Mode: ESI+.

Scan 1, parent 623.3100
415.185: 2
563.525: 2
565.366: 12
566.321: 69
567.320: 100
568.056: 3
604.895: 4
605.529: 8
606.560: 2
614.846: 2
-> Candidate ion formulas, none certain: C36H48O7P+ 0.18. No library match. Eluted at 1577 s.

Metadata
Sample origin: Homo sapiens
MS platform: LTQ Orbitrap Velos
Study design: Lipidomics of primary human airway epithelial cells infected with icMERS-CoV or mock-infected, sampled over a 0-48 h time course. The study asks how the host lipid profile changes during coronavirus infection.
Run details: method: lipidomics LC-MS/MS positive mode, HSS T3 column, LTQ Orbitrap Velos; material: primary human airway epithelial cells; time: 24 h; treatment: icMERS-CoV infection
Data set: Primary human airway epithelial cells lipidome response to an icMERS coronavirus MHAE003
